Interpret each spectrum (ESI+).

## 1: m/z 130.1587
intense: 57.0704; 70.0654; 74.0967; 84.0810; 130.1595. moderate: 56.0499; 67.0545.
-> Best ion formula, uncertain: C8H20N+. Eluted at 19.7 min. Collision energy 53.

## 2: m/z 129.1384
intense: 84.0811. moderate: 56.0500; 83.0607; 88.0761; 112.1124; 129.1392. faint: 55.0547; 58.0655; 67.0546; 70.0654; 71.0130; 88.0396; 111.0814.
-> C7H17N2+; most likely C7H16N2 as [M+H]+. No structure assigned. (p = 0.76) The spectrum may be mixed. Eluted at 17.1 min. Collision energy 53.
Peak formulas, by exact mass: 129.1392 C7H17N2+ precursor | 112.1124 C7H14N+ (NH3 lost) | 84.0811 C5H10N+ (C2H7N lost) | 70.0654 C4H8N+ (C3H9N lost) | 56.0500 C3H6N+ (C4H11N lost)

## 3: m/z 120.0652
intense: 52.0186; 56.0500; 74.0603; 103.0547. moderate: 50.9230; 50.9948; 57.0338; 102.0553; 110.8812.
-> Likely threonine, CC(O)C(N)C(=O)O (C4H9NO3, [M+H]+). (p = 0.73). Eluted at 17.3 min. Collision energy 53.
Candidates for C4H9NO3 [M+H]+, with the chance of each: threonine, CC(O)C(N)C(=O)O (73%) | N-(1,2-dihydroxypropyl)formamide, CC(O)C(O)NC=O (4%) | something else (23%)
Peak formulas, by exact mass: 102.0553 C4H8NO2+ (H2O lost) | 74.0603 C3H8NO+ (CH2O2 lost) | 57.0338 C3H5O+ (CH5NO2 lost) | 56.0500 C3H6N+ (CH2O2 + H2O lost) | 52.0186 C3H2N+ (CH8O3 lost)

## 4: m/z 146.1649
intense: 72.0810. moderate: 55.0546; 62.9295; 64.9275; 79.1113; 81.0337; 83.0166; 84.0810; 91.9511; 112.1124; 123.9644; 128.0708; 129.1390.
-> Likely spermidine, NCCCCNCCCN or a close isomer (C7H19N3, [M+H]+). Class: Organonitrogen compounds. (p = 0.89) The spectrum may be mixed. Eluted at 14.6 min. Collision energy 53.
Candidates for C7H19N3 [M+H]+, with the chance of each: spermidine, NCCCCNCCCN (44%) | something else (56%)
Peak formulas, by exact mass: 129.1390 C7H17N2+ (NH3 lost) | 72.0810 C4H10N+ (C3H10N2 lost) | 55.0546 C4H7+ (C3H13N3 lost)

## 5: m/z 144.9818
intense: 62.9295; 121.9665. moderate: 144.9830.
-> Reads as inorganic or metal-containing ion. This scan alone may not settle the call. (p = 0.78). Eluted at 24.8 min. Collision energy 53.

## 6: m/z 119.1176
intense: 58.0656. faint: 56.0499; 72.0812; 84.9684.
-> C5H15N2O+; most likely C5H14N2O as [M+H]+. No structure assigned. (p = 0.83). Eluted at 15.9 min. Collision energy 53.
Peak formulas, by exact mass: 72.0812 C4H10N+ (CH5NO lost) | 58.0656 C3H8N+ (C2H7NO lost) | 56.0499 C3H6N+ (C2H9NO lost)

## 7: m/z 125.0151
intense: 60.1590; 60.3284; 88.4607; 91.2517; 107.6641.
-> Composition C7H6Cl+; not identified further. Possibly formed in the source. Much of the strong signal is not assigned to this ion. Eluted at 30.2 min. Collision energy 53.

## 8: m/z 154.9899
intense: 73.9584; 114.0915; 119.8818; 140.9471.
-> Reads as inorganic or metal-containing ion. (p = 0.65). Eluted at 27.2 min. Collision energy 53.

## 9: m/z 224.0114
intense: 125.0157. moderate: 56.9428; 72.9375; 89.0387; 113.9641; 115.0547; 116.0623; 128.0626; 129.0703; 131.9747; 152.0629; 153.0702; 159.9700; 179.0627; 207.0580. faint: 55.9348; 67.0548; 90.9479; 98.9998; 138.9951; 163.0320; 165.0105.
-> No confident formula. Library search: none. The spectrum may be mixed. Eluted at 21.9 min. Collision energy 53.

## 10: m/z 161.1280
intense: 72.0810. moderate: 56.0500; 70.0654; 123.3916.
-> Composition C7H17N2O2+; not identified further. Class: Carboxylic acids and derivatives. (p = 1.00). Eluted at 14.3 min. Collision energy 53.
Peak formulas, by exact mass: 72.0810 C4H10N+ (C3H7NO2 lost) | 70.0654 C4H8N+ (C3H9NO2 lost) | 56.0500 C3H6N+

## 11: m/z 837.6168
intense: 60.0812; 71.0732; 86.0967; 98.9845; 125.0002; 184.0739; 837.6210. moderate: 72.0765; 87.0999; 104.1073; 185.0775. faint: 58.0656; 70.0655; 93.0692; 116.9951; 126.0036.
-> No confident formula. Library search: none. Eluted at 8.2 min. Collision energy 53.

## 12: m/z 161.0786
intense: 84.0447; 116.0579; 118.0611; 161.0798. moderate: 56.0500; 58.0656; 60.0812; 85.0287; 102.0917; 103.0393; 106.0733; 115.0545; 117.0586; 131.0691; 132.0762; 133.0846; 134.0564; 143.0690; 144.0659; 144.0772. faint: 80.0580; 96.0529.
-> Best ion formula, uncertain: C10H10NO+. The selected precursor is its M+1 isotope peak. Eluted at 9.4 min. Collision energy 53.

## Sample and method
Source: Rattus norvegicus
MS platform: Thermo Q Exactive Orbitrap
Sample: material: serum; time: 3 weeks treatment; health: chronic social isolation (depression model); dose: 15 mg/kg/day; treatment: fluoxetine; chromatography: HILIC; SeQuant ZIC-HILIC (150 x 2.1mm,5um)
Data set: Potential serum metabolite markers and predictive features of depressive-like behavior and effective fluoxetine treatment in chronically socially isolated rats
